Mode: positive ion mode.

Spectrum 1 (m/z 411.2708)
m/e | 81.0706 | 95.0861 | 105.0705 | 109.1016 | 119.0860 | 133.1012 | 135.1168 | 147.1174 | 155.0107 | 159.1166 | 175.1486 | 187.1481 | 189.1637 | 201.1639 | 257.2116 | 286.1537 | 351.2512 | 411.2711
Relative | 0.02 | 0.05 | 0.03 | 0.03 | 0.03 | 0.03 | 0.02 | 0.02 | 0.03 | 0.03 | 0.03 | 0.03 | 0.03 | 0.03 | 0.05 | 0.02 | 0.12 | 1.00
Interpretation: Precursor loses C2H4O2 to 351.2512. Fragments with one fitting formula: 159.1166 C12H15+, 147.1174 C11H15+, 135.1168 C10H15+, 133.1012 C10H13+, 119.0860 C9H11+, 109.1016 C8H13+, 105.0705 C8H9+, 95.0861 C7H11+, 81.0706 C6H9+. No formula scored well. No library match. Elutes at 259 s.

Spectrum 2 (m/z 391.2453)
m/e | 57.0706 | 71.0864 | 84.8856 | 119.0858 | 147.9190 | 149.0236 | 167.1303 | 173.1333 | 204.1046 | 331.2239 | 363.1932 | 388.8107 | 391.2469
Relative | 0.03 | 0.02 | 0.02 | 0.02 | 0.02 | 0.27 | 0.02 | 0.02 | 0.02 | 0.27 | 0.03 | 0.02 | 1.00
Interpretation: Ion C21H36NaO5+, likely [M+Na]+ of C21H36O5; structure open. Elutes at 248 s.
Peak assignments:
  57.0706 C4H9+
  71.0864 C5H11+
  119.0858 C9H11+
  149.0236 C8H5O3+
  173.1333 C13H17+
  331.2239 C19H32NaO3+ loss of C2H4O2
  391.2469 C21H36NaO5+ (precursor)
Chance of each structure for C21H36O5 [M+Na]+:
  1,2r-diacetoxy-4r-hydroxy-n-heptadeca-16-yne, C#CCCCCCCCCCCCC(O)CC(COC(C)=O)OC(C)=O 10%
  [(2R,4R)-2-acetyloxy-1-hydroxyheptadec-16-yn-4-yl] acetate, C#CCCCCCCCCCCCC(CC(CO)OC(C)=O)OC(C)=O 10%
  1,4r-diacetoxy-2r-hydroxy-n-heptadec-16-yne, C#CCCCCCCCCCCCC(CC(O)COC(C)=O)OC(C)=O 4%
  none of these 76%

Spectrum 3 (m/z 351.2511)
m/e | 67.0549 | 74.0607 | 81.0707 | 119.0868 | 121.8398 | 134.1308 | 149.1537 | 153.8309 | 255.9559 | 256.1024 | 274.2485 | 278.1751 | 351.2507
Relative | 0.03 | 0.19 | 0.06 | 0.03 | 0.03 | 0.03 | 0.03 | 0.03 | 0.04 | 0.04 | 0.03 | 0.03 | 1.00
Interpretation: Fragments with one fitting formula: 81.0707 C6H9+, 74.0607 C3H8NO+, 67.0549 C5H7+. No formula scored well. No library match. Elutes at 258 s.

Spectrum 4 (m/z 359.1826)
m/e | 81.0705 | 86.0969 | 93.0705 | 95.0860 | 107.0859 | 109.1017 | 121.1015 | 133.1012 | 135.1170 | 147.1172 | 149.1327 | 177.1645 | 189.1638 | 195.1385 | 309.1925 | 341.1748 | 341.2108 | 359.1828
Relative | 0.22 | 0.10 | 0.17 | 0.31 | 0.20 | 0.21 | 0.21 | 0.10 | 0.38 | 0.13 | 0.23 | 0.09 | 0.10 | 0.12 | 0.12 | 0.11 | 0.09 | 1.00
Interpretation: Fragments with one fitting formula: 149.1327 C11H17+, 147.1172 C11H15+, 135.1170 C10H15+, 133.1012 C10H13+, 121.1015 C9H13+, 109.1017 C8H13+, 107.0859 C8H11+, 95.0860 C7H11+, 93.0705 C7H9+, 86.0969 C5H12N+, 81.0705 C6H9+. Commonly read as 86.0969 (leucine or isoleucine immonium), though other structures fit. Candidate ion formulas, none certain: C16H27N2O7+ 0.13. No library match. Elutes at 256 s.

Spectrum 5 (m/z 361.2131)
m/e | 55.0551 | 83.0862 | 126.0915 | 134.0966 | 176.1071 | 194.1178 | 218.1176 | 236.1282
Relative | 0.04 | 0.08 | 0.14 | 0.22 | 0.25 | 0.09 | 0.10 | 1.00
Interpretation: Fragments with one fitting formula: 134.0966 C9H12N+, 126.0915 C7H12NO+, 83.0862 C6H11+. Candidate ion formulas, none certain: C20H29N2O4+ 0.25. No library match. Elutes at 252 s.

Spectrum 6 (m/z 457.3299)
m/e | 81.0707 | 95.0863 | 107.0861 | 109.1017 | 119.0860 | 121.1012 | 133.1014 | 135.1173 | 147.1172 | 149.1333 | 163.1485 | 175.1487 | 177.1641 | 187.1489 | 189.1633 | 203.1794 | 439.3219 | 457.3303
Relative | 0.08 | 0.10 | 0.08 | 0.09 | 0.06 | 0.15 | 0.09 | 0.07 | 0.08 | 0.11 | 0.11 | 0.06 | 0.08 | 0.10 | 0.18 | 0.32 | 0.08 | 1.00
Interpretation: Ion C29H45O4+, likely [M+H]+ of C29H44O4; structure open. Elutes at 285 s.
Peak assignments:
  81.0707 C6H9+
  95.0863 C7H11+
  107.0861 C8H11+
  109.1017 C8H13+
  119.0860 C9H11+
  121.1012 C9H13+
  133.1014 C10H13+
  135.1173 C10H15+
  147.1172 C11H15+
  149.1333 C11H17+
  163.1485 C12H19+
  175.1487 C13H19+
  177.1641 C13H21+
  187.1489 C14H19+
  189.1633 C14H21+
  203.1794 C15H23+
  439.3219 C29H43O3+ loss of H2O
  457.3303 C29H45O4+ (precursor)

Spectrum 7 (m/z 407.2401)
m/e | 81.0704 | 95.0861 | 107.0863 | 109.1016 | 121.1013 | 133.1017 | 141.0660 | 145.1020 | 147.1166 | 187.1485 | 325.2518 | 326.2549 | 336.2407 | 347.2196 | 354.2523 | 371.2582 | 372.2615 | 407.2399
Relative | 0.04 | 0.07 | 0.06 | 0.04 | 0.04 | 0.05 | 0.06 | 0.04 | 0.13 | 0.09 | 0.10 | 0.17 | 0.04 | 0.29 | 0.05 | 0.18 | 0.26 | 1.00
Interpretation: Ion C21H36NaO6+, likely [M+Na]+ of C21H36O6; structure open. Elutes at 281 s.
Peak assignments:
  81.0704 C6H9+
  95.0861 C7H11+
  107.0863 C8H11+
  109.1016 C8H13+
  121.1013 C9H13+
  133.1017 C10H13+
  145.1020 C11H13+
  147.1166 C11H15+
  187.1485 C14H19+
  347.2196 C19H32NaO4+ loss of C2H4O2
  407.2399 C21H36NaO6+ (precursor)

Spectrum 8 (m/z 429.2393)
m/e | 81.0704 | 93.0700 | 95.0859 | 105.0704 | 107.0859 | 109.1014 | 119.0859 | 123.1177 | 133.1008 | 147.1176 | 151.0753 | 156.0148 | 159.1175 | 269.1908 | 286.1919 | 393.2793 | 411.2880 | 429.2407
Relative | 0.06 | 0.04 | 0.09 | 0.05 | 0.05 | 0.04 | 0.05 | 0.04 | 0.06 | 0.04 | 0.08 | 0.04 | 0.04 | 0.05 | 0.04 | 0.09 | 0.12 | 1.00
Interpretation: Best ion formula, uncertain: C24H38KO4+. Likely class: Steroids and steroid derivatives. Another ion of the same compound would help confirm this. Elutes at 277 s.
Peak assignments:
  81.0704 C6H9+
  93.0700 C7H9+
  95.0859 C7H11+
  105.0704 C8H9+
  107.0859 C8H11+
  109.1014 C8H13+
  119.0859 C9H11+
  123.1177 C9H15+
  133.1008 C10H13+
  147.1176 C11H15+
  151.0753 C9H11O2+
  159.1175 C12H15+
  269.1908 C19H25O+
  429.2407 C24H38KO4+ (precursor)

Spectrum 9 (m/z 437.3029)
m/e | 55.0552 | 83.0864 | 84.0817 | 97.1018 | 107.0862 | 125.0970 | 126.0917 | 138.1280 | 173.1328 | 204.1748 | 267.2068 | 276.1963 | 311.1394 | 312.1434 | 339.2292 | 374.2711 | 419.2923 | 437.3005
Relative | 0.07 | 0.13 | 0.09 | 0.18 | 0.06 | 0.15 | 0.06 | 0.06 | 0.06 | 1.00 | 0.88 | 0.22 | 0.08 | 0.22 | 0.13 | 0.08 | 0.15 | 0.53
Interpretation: Best ion formula, uncertain: C24H41N2O5+. Elutes at 252 s.
Peak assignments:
  55.0552 C4H7+
  83.0864 C6H11+
  84.0817 C5H10N+
  97.1018 C7H13+
  107.0862 C8H11+
  125.0970 C8H13O+
  126.0917 C7H12NO+
  138.1280 C9H16N+
  173.1328 C13H17+
  204.1748 C14H22N+
  267.2068 C15H27N2O2+
  276.1963 C17H26NO2+
  339.2292 C18H31N2O4+ loss of C6H10O
  374.2711 C23H36NO3+ loss of CH5NO2
  419.2923 C24H39N2O4+ loss of H2O
  437.3005 C24H41N2O5+ (precursor)

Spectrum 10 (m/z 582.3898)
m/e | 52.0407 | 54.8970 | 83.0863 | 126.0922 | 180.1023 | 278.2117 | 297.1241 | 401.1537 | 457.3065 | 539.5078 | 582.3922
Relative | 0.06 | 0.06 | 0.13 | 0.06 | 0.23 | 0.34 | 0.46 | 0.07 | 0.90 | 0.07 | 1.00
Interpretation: Fragments with one fitting formula: 126.0922 C7H12NO+, 83.0863 C6H11+. Candidate ion formulas, none certain: C34H52N3O5+ 0.39. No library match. Elutes at 261 s.

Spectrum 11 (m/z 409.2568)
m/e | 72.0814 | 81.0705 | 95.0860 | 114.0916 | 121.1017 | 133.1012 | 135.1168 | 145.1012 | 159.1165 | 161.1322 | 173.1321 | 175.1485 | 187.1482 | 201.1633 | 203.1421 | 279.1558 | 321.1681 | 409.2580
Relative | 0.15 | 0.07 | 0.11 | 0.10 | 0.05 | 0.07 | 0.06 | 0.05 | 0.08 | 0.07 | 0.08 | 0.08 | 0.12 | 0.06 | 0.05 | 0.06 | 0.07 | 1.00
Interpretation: Fragments with one fitting formula: 161.1322 C12H17+, 159.1165 C12H15+, 145.1012 C11H13+, 135.1168 C10H15+, 133.1012 C10H13+, 121.1017 C9H13+, 114.0916 C6H12NO+, 95.0860 C7H11+, 81.0705 C6H9+, 72.0814 C4H10N+. No formula scored well. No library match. Elutes at 269 s.

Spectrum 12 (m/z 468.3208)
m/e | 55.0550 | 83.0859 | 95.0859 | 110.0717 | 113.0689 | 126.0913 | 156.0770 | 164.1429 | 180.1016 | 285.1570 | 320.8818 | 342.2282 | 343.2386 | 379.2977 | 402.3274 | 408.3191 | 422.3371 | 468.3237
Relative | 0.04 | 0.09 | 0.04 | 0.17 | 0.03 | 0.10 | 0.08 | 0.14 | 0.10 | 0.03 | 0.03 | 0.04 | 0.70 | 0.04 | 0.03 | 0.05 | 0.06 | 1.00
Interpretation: Best ion formula, uncertain: C28H42N3O3+. Elutes at 250 s.
Peak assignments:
  55.0550 C4H7+
  83.0859 C6H11+
  95.0859 C7H11+
  110.0717 C5H8N3+
  126.0913 C7H12NO+
  156.0770 C6H10N3O2+
  164.1429 C11H18N+
  180.1016 C10H14NO2+
  343.2386 C21H31N2O2+
  379.2977 C22H39N2O3+ loss of C6H3N
  468.3237 C28H42N3O3+ (precursor)

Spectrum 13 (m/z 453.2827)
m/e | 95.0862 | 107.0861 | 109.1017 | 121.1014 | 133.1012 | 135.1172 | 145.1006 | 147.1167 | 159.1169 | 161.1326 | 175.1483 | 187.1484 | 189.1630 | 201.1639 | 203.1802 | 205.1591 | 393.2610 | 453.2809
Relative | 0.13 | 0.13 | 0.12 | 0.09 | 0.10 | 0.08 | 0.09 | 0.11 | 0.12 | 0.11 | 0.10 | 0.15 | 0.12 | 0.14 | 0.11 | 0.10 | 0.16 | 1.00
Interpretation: Fragments with one fitting formula: 161.1326 C12H17+, 159.1169 C12H15+, 147.1167 C11H15+, 135.1172 C10H15+, 133.1012 C10H13+, 121.1014 C9H13+, 109.1017 C8H13+, 107.0861 C8H11+, 95.0862 C7H11+. No formula scored well. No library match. Elutes at 270 s.

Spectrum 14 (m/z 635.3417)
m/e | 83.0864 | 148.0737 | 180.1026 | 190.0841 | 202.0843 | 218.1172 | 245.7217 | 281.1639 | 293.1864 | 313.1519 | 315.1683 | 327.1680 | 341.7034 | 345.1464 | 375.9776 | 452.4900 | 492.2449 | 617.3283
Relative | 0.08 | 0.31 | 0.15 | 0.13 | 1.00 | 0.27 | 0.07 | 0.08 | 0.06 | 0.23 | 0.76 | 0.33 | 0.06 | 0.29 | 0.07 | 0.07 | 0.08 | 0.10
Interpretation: Best ion formula, uncertain: C33H48N4NaO7+. Elutes at 249 s.
Peak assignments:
  83.0864 C6H11+
  148.0737 C7H11NNaO+
  180.1026 C10H14NO2+
  190.0841 C9H13NNaO2+
  202.0843 C10H13NNaO2+
  218.1172 C13H16NO2+
  281.1639 C16H22N2NaO+
  293.1864 C16H25N2O3+

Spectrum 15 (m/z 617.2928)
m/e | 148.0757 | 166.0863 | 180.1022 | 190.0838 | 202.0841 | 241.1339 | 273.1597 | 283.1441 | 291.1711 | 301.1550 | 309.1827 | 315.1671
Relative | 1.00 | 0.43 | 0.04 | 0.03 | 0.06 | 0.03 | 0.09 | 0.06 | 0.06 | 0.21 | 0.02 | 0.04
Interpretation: No formula scored well. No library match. Elutes at 252 s.

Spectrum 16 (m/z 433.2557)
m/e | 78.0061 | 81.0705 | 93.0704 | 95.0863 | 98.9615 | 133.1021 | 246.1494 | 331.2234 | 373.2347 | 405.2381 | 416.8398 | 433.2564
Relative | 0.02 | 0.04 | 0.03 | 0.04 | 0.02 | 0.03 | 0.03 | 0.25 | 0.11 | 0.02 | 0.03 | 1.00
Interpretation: Ion formula C23H38NaO6+; adduct and structure open. Elutes at 273 s.

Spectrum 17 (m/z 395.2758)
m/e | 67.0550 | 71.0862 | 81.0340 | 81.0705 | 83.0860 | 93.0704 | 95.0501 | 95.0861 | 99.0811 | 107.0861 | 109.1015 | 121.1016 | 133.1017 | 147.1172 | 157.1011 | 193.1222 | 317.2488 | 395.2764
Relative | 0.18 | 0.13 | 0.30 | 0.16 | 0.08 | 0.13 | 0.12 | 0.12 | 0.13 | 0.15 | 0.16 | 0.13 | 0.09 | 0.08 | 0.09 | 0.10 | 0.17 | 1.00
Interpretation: Fragments with one fitting formula: 157.1011 C12H13+, 147.1172 C11H15+, 133.1017 C10H13+, 121.1016 C9H13+, 109.1015 C8H13+, 107.0861 C8H11+, 99.0811 C6H11O+, 95.0861 C7H11+, 95.0501 C6H7O+, 93.0704 C7H9+, 83.0860 C6H11+, 81.0705 C6H9+, 81.0340 C5H5O+, 71.0862 C5H11+, 67.0550 C5H7+. No formula scored well. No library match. Elutes at 289 s.

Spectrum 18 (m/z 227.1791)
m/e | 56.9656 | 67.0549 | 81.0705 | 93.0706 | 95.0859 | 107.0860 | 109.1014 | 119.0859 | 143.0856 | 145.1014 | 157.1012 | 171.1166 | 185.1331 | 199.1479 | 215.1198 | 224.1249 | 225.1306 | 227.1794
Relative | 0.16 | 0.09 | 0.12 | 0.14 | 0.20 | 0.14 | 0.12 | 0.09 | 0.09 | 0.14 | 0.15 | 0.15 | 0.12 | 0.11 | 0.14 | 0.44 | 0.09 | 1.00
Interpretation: Best ion formula, uncertain: C17H23+. Elutes at 277 s.
Peak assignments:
  67.0549 C5H7+
  81.0705 C6H9+
  93.0706 C7H9+
  95.0859 C7H11+
  107.0860 C8H11+
  109.1014 C8H13+
  119.0859 C9H11+
  143.0856 C11H11+ loss of C6H12
  145.1014 C11H13+ loss of C6H10
  157.1012 C12H13+ loss of C5H10
  171.1166 C13H15+ loss of C4H8
  185.1331 C14H17+ loss of C3H6
  199.1479 C15H19+ loss of C2H4
  227.1794 C17H23+ (precursor)

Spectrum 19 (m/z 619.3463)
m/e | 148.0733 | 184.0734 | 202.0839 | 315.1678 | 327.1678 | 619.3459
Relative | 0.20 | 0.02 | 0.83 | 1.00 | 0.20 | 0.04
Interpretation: Likely Stercobilinogen, CCC1C(=O)NC(Cc2[nH]c(Cc3[nH]c(CC4NC(=O)C(C)C4CC)c(C)c3CCC(=O)O)c(CCC(=O)O)c2C)C1C (C33H48N4O6, [M+Na]+). Elutes at 265 s.
Peak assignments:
  148.0733 C7H11NNaO+
  202.0839 C10H13NNaO2+
  619.3459 C33H48N4NaO6+ (precursor)
Chance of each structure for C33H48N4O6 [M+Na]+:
  Stercobilinogen, CCC1C(=O)NC(Cc2[nH]c(Cc3[nH]c(CC4NC(=O)C(C)C4CC)c(C)c3CCC(=O)O)c(CCC(=O)O)c2C)C1C 77%
  none of these 23%

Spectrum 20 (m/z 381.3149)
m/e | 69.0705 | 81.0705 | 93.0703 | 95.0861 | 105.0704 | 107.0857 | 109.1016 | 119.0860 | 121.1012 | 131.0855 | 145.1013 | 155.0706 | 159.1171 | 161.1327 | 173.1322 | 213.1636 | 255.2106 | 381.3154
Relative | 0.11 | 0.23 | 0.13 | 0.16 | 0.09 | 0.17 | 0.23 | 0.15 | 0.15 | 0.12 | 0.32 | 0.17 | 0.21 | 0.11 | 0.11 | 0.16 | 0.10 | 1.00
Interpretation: Ion formula C27H41O+; adduct and structure open. Likely class: Steroids and steroid derivatives. This scan alone may not settle the call. Elutes at 259 s.
Peak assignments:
  69.0705 C5H9+
  81.0705 C6H9+
  93.0703 C7H9+
  95.0861 C7H11+
  105.0704 C8H9+
  107.0857 C8H11+
  109.1016 C8H13+
  119.0860 C9H11+
  121.1012 C9H13+
  131.0855 C10H11+
  145.1013 C11H13+
  159.1171 C12H15+
  161.1327 C12H17+
  173.1322 C13H17+
  213.1636 C16H21+
  255.2106 C19H27+
  381.3154 C27H41O+ (precursor)

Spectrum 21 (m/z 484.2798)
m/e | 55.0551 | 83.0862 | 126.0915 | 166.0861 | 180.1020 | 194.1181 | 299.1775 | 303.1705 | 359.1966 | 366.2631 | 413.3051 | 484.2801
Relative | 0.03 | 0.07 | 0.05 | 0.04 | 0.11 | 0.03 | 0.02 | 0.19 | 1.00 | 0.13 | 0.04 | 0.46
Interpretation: Fragments with one fitting formula: 126.0915 C7H12NO+, 83.0862 C6H11+. Candidate ion formulas, none certain: C23H44NNaO6P+ 0.15. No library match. Elutes at 264 s.

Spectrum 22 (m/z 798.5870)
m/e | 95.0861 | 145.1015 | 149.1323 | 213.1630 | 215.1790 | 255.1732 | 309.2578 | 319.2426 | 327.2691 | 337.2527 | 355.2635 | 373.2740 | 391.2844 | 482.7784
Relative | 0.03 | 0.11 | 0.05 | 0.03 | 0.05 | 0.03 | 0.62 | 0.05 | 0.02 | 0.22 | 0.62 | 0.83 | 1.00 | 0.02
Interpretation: Likely 12-Ketolithocholic acid, CC(CCC(=O)O)C1CCC2C3CCC4CC(O)CCC4(C)C3CC(=O)C12C or a close isomer (C24H38O4, [2M+NH4]+). Likely class: Steroids and steroid derivatives. Another ion of the same compound would help confirm this. Elutes at 278 s.
Peak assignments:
  145.1015 C11H13+
  149.1323 C11H17+
  215.1790 C16H23+
  309.2578 C23H33+
  319.2426 C24H31+
  337.2527 C24H33O+
  355.2635 C24H35O2+
  373.2740 C24H37O3+
  391.2844 C24H39O4+

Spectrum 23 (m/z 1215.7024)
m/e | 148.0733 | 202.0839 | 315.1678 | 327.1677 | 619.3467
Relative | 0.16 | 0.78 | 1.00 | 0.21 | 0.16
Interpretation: Best ion formula, uncertain: C66H96N8NaO12+. Likely class: Tetrapyrroles and derivatives. Elutes at 265 s.
Peak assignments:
  148.0733 C7H11NNaO+
Chance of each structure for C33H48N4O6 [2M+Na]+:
  Stercobilinogen, CCC1C(=O)NC(Cc2[nH]c(Cc3[nH]c(CC4NC(=O)C(C)C4CC)c(C)c3CCC(=O)O)c(CCC(=O)O)c2C)C1C 30%
  none of these 70%

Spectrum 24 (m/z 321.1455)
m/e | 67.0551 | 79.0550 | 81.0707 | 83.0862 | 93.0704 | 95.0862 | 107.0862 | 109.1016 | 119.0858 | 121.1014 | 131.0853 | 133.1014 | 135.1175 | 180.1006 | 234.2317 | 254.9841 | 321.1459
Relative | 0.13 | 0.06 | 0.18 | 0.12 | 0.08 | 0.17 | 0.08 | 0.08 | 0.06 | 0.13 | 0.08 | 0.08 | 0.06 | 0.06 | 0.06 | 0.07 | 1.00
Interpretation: Best ion formula, uncertain: C19H22NaO3+. Elutes at 261 s.
Peak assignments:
  67.0551 C5H7+
  79.0550 C6H7+
  81.0707 C6H9+
  83.0862 C6H11+
  93.0704 C7H9+
  95.0862 C7H11+
  107.0862 C8H11+
  109.1016 C8H13+
  119.0858 C9H11+
  121.1014 C9H13+
  131.0853 C10H11+
  133.1014 C10H13+
  135.1175 C10H15+
  321.1459 C19H22NaO3+ (precursor)

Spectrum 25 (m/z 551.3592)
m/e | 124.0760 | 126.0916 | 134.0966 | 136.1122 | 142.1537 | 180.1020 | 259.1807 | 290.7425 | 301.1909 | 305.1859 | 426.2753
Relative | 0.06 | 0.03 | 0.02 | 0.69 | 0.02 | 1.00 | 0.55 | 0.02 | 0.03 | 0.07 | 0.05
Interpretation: Fragments with one fitting formula: 136.1122 C9H14N+, 124.0760 C7H10NO+. Candidate ion formulas, none certain: C32H47N4O4+ 0.11. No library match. Elutes at 289 s.

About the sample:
Organism: Homo sapiens
Instrument: Q Exactive
Study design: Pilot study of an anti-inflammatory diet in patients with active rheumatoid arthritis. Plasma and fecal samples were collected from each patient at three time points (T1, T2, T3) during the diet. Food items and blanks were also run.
Treatment: anti-inflammatory diet
Extract: methanol-water (1:1)
Material: feces
Time: visit T1
Clinical group: rheumatoid arthritis
Method: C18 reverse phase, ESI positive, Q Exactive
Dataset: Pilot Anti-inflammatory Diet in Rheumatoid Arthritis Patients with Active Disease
Keywords: rheumatoid arthritis, diet
Accession: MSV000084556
